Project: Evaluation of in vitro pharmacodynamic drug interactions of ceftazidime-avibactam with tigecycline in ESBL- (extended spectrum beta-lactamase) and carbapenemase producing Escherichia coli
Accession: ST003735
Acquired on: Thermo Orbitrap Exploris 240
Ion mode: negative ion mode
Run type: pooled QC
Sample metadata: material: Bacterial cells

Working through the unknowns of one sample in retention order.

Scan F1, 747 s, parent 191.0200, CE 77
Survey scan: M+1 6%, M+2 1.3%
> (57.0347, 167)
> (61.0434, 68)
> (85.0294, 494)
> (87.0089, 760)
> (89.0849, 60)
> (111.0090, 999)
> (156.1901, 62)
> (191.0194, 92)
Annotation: [M-H]- of C6H8O7; best candidate, uncertain: Citric acid, O=C(O)CC(O)(CC(=O)O)C(=O)O. (p = 0.51).
Chance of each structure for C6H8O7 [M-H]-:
  Citric acid, O=C(O)CC(O)(CC(=O)O)C(=O)O, p=0.51
  something else, p=0.49
Peak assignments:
  57.0347 C3H5O-
  85.0294 C4H5O2-
  87.0089 C3H3O3-
  111.0090 C5H3O3- loss of CH4O4
  191.0194 C6H7O7- (precursor)

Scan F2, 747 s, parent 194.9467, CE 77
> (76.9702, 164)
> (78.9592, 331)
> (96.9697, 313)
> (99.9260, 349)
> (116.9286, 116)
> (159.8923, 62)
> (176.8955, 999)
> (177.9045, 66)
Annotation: Likely inorganic or metal-containing ion. (p = 0.80) The spectrum may be mixed.

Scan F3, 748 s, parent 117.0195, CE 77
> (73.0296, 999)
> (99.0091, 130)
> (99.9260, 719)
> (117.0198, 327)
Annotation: [M-H]- of C4H6O4; best candidate, uncertain: Succinic acid, O=C(O)CCC(=O)O. (p = 0.60) The spectrum may be mixed.
Chance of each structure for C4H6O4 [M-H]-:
  Succinic acid, O=C(O)CCC(=O)O, p=0.60
  something else, p=0.40
Peak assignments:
  73.0296 C3H5O2- loss of CO2
  99.0091 C4H3O3- loss of H2O
  117.0198 C4H5O4- (precursor)

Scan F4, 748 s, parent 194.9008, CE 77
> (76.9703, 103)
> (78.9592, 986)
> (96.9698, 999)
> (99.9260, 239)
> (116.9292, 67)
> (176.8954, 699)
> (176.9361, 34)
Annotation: Likely inorganic or metal-containing ion. (p = 0.80) The spectrum may be mixed.

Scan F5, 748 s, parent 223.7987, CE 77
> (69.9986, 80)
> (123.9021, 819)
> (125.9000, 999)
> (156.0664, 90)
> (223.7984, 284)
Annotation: Likely inorganic or metal-containing ion. (p = 0.65)

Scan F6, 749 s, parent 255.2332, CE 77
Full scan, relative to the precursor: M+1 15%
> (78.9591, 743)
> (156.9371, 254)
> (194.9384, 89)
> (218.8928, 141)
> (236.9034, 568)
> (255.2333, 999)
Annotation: Ion formula probably C16H31O2-. Much of the strong signal is not assigned to this ion.

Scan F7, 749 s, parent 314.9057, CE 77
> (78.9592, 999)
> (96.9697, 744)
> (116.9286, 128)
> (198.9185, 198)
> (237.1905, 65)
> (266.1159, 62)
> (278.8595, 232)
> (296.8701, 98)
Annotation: Likely inorganic or metal-containing ion. (p = 0.80)

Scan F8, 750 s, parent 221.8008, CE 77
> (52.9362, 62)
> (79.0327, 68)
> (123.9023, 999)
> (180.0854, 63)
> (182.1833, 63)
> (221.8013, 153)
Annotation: Likely inorganic or metal-containing ion. (p = 0.65)

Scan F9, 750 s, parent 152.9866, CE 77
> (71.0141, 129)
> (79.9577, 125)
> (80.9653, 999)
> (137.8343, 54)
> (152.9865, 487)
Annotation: [M-H]- of C3H6O5S; best candidate, uncertain: 3-Sulfopropanoic acid, O=C(O)CCS(=O)(=O)O. Likely class: Organic sulfonic acids and derivatives. (p = 0.58).
Chance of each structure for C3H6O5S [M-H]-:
  3-Sulfopropanoic acid, O=C(O)CCS(=O)(=O)O, p=0.58
  3-hydroxy-2-oxopropane-1-sulfonic acid, O=C(CO)CS(=O)(=O)O, p=0.05
  something else, p=0.37
Peak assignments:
  71.0141 C3H3O2- loss of H2O3S
  80.9653 HO3S- loss of C3H4O2
  152.9865 C3H5O5S- (precursor)

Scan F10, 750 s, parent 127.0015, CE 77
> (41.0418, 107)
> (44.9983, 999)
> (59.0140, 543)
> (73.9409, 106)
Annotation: Likely salt cluster ion: C3H4O4Na-. A better scan would help confirm this. (p = 0.95)

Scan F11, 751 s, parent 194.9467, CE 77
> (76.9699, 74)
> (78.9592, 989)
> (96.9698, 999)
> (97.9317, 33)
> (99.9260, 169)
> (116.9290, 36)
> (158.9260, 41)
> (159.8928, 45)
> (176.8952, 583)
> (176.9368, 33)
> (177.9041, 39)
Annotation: Likely inorganic or metal-containing ion. (p = 0.80)

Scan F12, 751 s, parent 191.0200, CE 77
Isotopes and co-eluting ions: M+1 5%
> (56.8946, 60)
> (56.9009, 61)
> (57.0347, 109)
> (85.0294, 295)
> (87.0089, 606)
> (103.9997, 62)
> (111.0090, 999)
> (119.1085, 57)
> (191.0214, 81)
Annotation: [M-H]- of C6H8O7; best candidate, uncertain: Citric acid, O=C(O)CC(O)(CC(=O)O)C(=O)O. Likely class: Carboxylic acids and derivatives. (p = 0.51).
Chance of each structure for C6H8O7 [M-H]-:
  Citric acid, O=C(O)CC(O)(CC(=O)O)C(=O)O, p=0.51
  something else, p=0.49
Peak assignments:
  57.0347 C3H5O-
  85.0294 C4H5O2-
  87.0089 C3H3O3-
  111.0090 C5H3O3- loss of CH4O4
  191.0214 C6H7O7- (precursor)

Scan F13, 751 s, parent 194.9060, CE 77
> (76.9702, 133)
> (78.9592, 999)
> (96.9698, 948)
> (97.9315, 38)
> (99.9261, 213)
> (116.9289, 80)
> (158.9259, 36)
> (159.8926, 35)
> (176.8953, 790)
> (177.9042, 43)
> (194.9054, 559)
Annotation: Likely inorganic or metal-containing ion. (p = 0.80) The spectrum may be mixed.

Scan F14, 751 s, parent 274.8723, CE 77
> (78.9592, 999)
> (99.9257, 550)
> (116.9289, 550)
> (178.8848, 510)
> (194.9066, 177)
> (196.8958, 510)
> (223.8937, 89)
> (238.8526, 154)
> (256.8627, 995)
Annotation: Likely inorganic or metal-containing ion. (p = 0.80)

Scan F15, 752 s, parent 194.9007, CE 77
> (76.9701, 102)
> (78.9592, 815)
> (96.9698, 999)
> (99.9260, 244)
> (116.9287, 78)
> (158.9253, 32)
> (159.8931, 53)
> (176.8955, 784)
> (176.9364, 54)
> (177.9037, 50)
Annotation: Likely inorganic or metal-containing ion. (p = 0.80) The spectrum may be mixed.

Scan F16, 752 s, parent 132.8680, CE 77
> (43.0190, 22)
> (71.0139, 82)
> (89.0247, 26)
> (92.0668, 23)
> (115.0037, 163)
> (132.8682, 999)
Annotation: No formula scored well. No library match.

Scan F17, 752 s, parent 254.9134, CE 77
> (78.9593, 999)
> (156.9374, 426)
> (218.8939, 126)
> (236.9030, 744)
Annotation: Likely inorganic or metal-containing ion. (p = 0.80) The spectrum may be mixed.

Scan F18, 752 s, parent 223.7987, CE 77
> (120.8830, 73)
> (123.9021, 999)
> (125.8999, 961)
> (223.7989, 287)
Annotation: Likely inorganic or metal-containing ion. A better scan would help confirm this. (p = 0.78)

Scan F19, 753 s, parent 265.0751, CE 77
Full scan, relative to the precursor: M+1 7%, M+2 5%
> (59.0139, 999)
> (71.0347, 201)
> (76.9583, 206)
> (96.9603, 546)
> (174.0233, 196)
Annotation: Ion formula probably C10H17O6S-. (p = 0.62).
Peak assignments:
  59.0139 C2H3O2-
  96.9603 HO4S-
